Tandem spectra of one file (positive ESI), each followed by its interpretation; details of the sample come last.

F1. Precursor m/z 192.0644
80.0487 (8, C5H6N+), 83.0117 (6, C4H3O2+), 119.0369 (6), 130.0629 (5), 136.0383 (100, C7H6NO2+ loss of C3H4O), 137.0424 (8), 146.0592 (11, C9H8NO+ loss of CH2O2), 173.0277 (9), 174.0359 (29), 192.0652 (14, precursor)
Interpretation: Likely formula C10H9NO3 ([M+H]+, ion C10H10NO3+). Elutes at 5.3 min.

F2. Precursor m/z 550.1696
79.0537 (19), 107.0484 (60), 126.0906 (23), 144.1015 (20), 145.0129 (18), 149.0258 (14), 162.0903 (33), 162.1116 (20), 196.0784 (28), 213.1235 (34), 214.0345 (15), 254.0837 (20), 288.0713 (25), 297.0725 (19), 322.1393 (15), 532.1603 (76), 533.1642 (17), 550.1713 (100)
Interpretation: Losses from the precursor: H2O to 532.1603. Small ions: 162.1116 C7H16NO3+, 145.0129 C5H5O5+, 144.1015 C7H14NO2+, 126.0906 C7H12NO+, 107.0484 C7H7O+, 79.0537 C6H7+. Elutes at 5.4 min.

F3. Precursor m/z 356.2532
86.0957 (21, C5H12N+), 98.0958 (26, C6H12N+), 107.0490 (5, C7H7O+), 112.1116 (4, C7H14N+), 132.1019 (6, C6H14NO2+), 154.1583 (100, C10H20N+), 155.1618 (8), 197.1644 (19, C11H21N2O+), 199.0858 (13), 211.1794 (10, C12H23N2O+), 239.1742 (20, C13H23N2O2+), 243.1695 (67, C12H23N2O3+), 244.1723 (10), 338.1504 (10), 356.2536 (91, precursor)
Interpretation: Likely formula C18H33N3O4 ([M+H]+, ion C18H34N3O4+). Class: Carboxylic acids and derivatives. Elutes at 5.4 min.

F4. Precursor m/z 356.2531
69.0697 (5, C5H9+), 84.0801 (6, C5H10N+), 86.0957 (27, C5H12N+), 98.0956 (35, C6H12N+), 107.0490 (4, C7H7O+), 112.1125 (4), 132.1006 (5, C6H14NO2+), 154.1585 (100, C10H20N+), 155.1622 (8), 197.1643 (22, C11H21N2O+), 199.0868 (8), 211.1796 (12, C12H23N2O+), 239.1748 (16, C13H23N2O2+), 243.1698 (57, C12H23N2O3+), 244.1741 (6), 338.1516 (5), 356.2541 (72, precursor)
Interpretation: Likely formula C18H33N3O4 ([M+H]+, ion C18H34N3O4+). Class: Carboxylic acids and derivatives. Elutes at 5.4 min.

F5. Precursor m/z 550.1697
79.0536 (14, C6H7+), 99.0251 (15, C5H7S+), 107.0483 (37, C7H7O+), 126.0905 (15, C7H12NO+), 144.1011 (17, C7H14NO2+), 162.0904 (25, C10H12NO+), 162.1113 (16, C7H16NO3+), 196.0785 (21, C10H14NOS+), 213.1232 (20), 254.0838 (15, C12H16NO3S+), 263.1050 (13), 288.0716 (26, C12H18NO3S2+), 297.0724 (16), 322.1401 (14), 389.0663 (14, C20H21O2S3+), 532.1605 (66), 533.1632 (18), 550.1707 (100, precursor)
Interpretation: Likely formula C22H35N3O7S3 ([M+H]+, ion C22H36N3O7S3+). Elutes at 5.4 min.

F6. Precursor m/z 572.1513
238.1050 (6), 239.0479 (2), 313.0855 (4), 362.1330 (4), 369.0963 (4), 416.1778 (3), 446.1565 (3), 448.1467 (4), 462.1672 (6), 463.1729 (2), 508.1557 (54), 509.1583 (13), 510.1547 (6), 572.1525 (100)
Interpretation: The ion is C22H35N3NaO7S3+. This ion alone may not settle the call. Elutes at 5.4 min.

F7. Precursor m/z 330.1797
86.0957 (27, C5H12N+), 144.0803 (5, C10H10N+), 158.0826 (24, C10H10N2+•), 171.0894 (5), 171.1125 (6, C8H15N2O2+), 199.1069 (100, C9H15N2O3+), 200.1102 (9), 217.0967 (18, C12H13N2O2+), 285.0916 (10), 303.1047 (6), 321.1121 (7), 330.1812 (18, precursor)
Interpretation: Ion formula probably C18H24N3O3+. Elutes at 5.4 min.

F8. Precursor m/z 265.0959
167.0595 (6, C11H7N2+ (piece *c1nccc2c1[nH]c1ccccc12)), 185.0708 (5, C11H9N2O+ loss of C5H4O), 206.0827 (51, C14H10N2+•), 207.0892 (17), 219.0902 (15, C15H11N2+ loss of CH2O2), 235.0851 (6, C15H11N2O+ loss of CH2O), 246.0955 (7), 247.0852 (16, C16H11N2O+ loss of H2O), 248.0903 (6), 265.0966 (100, precursor)
Interpretation: [M+H]+ of C16H12N2O2, probably Perlolyrine, OCc1ccc(-c2nccc3c2[nH]c2ccccc23)o1. Elutes at 5.4 min.
Possible structures for C16H12N2O2 [M+H]+ (probability): Perlolyrine, OCc1ccc(-c2nccc3c2[nH]c2ccccc23)o1: 0.74; something else: 0.26

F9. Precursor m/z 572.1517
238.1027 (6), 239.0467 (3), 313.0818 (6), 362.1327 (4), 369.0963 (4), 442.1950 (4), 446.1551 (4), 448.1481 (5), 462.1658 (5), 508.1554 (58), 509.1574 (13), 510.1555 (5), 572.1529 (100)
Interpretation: Ion formula probably C22H35N3NaO7S3+. This ion alone may not settle the call. Elutes at 5.5 min.

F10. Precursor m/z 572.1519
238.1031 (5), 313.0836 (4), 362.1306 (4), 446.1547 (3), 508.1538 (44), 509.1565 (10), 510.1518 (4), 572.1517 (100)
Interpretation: Ion formula probably C22H35N3NaO7S3+. This ion alone may not settle the call. Elutes at 5.5 min.

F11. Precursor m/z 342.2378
72.0798 (9, C4H10N+), 84.0801 (23, C5H10N+), 98.0969 (5), 140.1423 (100, C9H18N+), 141.1458 (13), 197.1634 (10, C11H21N2O+), 225.1588 (26, C12H21N2O2+), 229.1543 (46, C11H21N2O3+), 342.2375 (70, precursor)
Interpretation: Likely formula C17H31N3O4 ([M+H]+, ion C17H32N3O4+). Class: Carboxylic acids and derivatives. Elutes at 5.5 min.

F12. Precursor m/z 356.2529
84.0799 (7, C5H10N+), 86.0956 (21, C5H12N+), 98.0957 (26, C6H12N+), 154.1581 (100, C10H20N+), 155.1618 (8), 197.1638 (17, C11H21N2O+), 211.1805 (16), 239.1747 (21, C13H23N2O2+), 243.1695 (54, C12H23N2O3+), 244.1715 (8), 356.2534 (94, precursor)
Interpretation: Likely formula C18H33N3O4 ([M+H]+, ion C18H34N3O4+). Class: Carboxylic acids and derivatives. Elutes at 5.6 min.

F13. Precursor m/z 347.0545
148.0383 (27, C8H6NO2+), 149.0458 (37, C8H7NO2+•), 150.0537 (51, C8H8NO2+), 175.0617 (35, C7H12ClN2O+), 176.0456 (73, C7H11ClNO2+), 177.0497 (9), 181.0046 (12, C9H6ClO2+), 195.0196 (14, C10H8ClO2+), 222.0311 (14, C11H9ClNO2+), 223.0143 (13, C11H8ClO3+), 258.9917 (29, C11H9Cl2O3+ loss of C3H8N2O), 260.9884 (15), 276.0179 (100, C11H12Cl2NO3+ loss of C3H5NO), 277.0207 (13), 278.0154 (52), 286.0026 (15, C12H10Cl2NO3+ loss of C2H7NO), 329.0440 (10, C14H15Cl2N2O3+ loss of H2O), 347.0551 (88, precursor)
Interpretation: Likely formula C14H16Cl2N2O4 ([M+H]+, ion C14H17Cl2N2O4+). Elutes at 5.7 min.
Possible structures for C14H16Cl2N2O4 [M+H]+ (probability): CC(N)C(=O)NC1c2cccc(O)c2C(=O)OC1(C)C(Cl)Cl: 0.12; something else: 0.88

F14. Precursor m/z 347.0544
148.0389 (33, C8H6NO2+), 149.0461 (38, C5H10ClN2O+), 150.0538 (50, C8H8NO2+), 159.0434 (9, C10H7O2+), 175.0620 (29, C7H12ClN2O+), 176.0454 (78, C7H11ClNO2+), 181.0039 (10, C9H6ClO2+), 195.0202 (13, C10H8ClO2+), 222.0304 (15, C11H9ClNO2+), 223.0148 (10, C11H8ClO3+), 258.9922 (31), 260.9892 (13), 276.0184 (100, C11H12Cl2NO3+ loss of C3H5NO), 277.0215 (10), 278.0157 (52), 286.0031 (13), 329.0439 (8, C14H15Cl2N2O3+ loss of H2O), 347.0548 (89, precursor)
Interpretation: Likely formula C14H16Cl2N2O4 ([M+H]+, ion C14H17Cl2N2O4+). Elutes at 5.7 min.
Possible structures for C14H16Cl2N2O4 [M+H]+ (probability): CC(N)C(=O)NC1c2cccc(O)c2C(=O)OC1(C)C(Cl)Cl: 0.12; something else: 0.88

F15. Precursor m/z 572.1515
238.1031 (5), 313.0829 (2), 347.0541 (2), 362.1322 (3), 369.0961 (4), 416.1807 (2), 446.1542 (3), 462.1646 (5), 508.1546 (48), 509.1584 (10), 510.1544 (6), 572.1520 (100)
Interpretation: Ion formula probably C22H35N3NaO7S3+. This ion alone may not settle the call. Elutes at 5.7 min.

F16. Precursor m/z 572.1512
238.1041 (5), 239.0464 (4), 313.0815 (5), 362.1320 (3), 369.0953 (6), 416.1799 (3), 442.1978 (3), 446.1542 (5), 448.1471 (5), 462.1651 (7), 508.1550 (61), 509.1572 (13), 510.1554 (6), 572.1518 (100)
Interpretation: Ion formula probably C22H35N3NaO7S3+. This ion alone may not settle the call. Elutes at 5.7 min.

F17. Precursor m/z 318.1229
144.0799 (3, C10H10N+), 171.0916 (16, C11H11N2+), 181.0764 (3), 182.0831 (11, C12H10N2+•), 274.1332 (4, C18H16N3+ loss of CO2), 318.1234 (100, precursor)
Interpretation: Ion formula probably C19H16N3O2+. Elutes at 5.8 min.

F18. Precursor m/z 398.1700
130.0647 (8, C9H8N+), 158.0594 (5, C10H8NO+), 209.1062 (9, C14H13N2+), 227.1172 (100, C14H15N2O+), 228.1203 (16), 255.1130 (24), 256.1160 (6), 283.1069 (23, C16H15N2O3+), 398.1703 (34, precursor)
Interpretation: Likely formula C21H23N3O5 ([M+H]+, ion C21H24N3O5+). Elutes at 5.8 min.
Possible structures for C21H23N3O5 [M+H]+ (probability): O=C(Cc1c[nH]c2ccccc12)C(=O)N1CCCC1C(=O)N1CCCC1C(=O)O (in silico): 0.21; something else: 0.79

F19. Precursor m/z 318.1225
130.0642 (2, C9H8N+), 144.0803 (3, C10H10N+), 154.0649 (3, C11H8N+), 171.0911 (21, C11H11N2+), 172.0931 (3), 181.0749 (5, C12H9N2+), 182.0832 (16, C12H10N2+•), 274.1325 (4, C18H16N3+ loss of CO2), 318.1237 (100, precursor)
Interpretation: Ion formula probably C19H16N3O2+. Elutes at 5.9 min.

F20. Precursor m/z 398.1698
70.0654 (6, C4H8N+), 158.0592 (5, C10H8NO+), 227.1174 (100, C14H15N2O+), 228.1215 (14), 255.1121 (25, C15H15N2O2+), 283.1064 (22, C16H15N2O3+), 398.1695 (28, precursor)
Interpretation: Likely formula C21H23N3O5 ([M+H]+, ion C21H24N3O5+). Elutes at 5.9 min.
Possible structures for C21H23N3O5 [M+H]+ (probability): O=C(Cc1c[nH]c2ccccc12)C(=O)N1CCCC1C(=O)N1CCCC1C(=O)O (in silico): 0.21; something else: 0.79

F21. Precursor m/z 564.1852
79.0536 (14, C6H7+), 99.0258 (13, C5H7S+), 107.0482 (58, C7H7O+), 140.1060 (23, C8H14NO+), 145.0132 (14), 149.0255 (12, C5H9O3S+), 158.1165 (25, C8H16NO2+), 162.0903 (37, C10H12NO+), 176.1269 (17, C8H18NO3+), 196.0779 (27, C10H14NOS+), 227.1382 (30, C11H19N2O3+), 254.0836 (17, C12H16NO3S+), 288.0717 (29, C12H18NO3S2+), 297.0721 (16), 336.1550 (16, C17H26N3S2+), 546.1758 (74), 547.1784 (22), 564.1859 (100, precursor)
Interpretation: Likely formula C23H37N3O7S3 ([M+H]+, ion C23H38N3O7S3+). Class: Peptidomimetics. Elutes at 5.9 min.

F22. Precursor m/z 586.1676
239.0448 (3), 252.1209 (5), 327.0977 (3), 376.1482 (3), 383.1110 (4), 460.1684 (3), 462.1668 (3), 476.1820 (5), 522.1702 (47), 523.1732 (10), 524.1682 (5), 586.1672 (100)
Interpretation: The ion is C23H37N3NaO7S3+. This ion alone may not settle the call. Elutes at 5.9 min.

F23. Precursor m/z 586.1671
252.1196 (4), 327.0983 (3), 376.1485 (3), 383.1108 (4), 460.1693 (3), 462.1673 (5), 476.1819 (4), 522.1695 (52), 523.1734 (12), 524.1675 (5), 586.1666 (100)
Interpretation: The ion is C23H37N3NaO7S3+. This ion alone may not settle the call. Elutes at 5.9 min.

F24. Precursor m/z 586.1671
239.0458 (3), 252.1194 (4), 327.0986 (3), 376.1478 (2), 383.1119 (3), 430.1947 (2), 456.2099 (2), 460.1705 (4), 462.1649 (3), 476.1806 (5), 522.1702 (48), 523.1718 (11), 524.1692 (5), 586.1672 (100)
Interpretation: The ion is C23H37N3NaO7S3+. This ion alone may not settle the call. Elutes at 6.0 min.

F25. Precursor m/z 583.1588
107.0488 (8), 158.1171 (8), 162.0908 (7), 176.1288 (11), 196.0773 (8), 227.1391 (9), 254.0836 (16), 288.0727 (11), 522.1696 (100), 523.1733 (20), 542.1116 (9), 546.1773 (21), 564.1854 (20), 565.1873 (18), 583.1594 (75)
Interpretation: Small ions: 158.1171 C8H16NO2+, 107.0488 C7H7O+. Elutes at 6.0 min.

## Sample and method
Organism: Burkholderia
Acquired on: impact
Run details: extract: ethyl acetate; medium: LB; time: 48 h; strain: Burkholderia thailandensis E264
Title: Burkholderia trimethoprim LB
Repository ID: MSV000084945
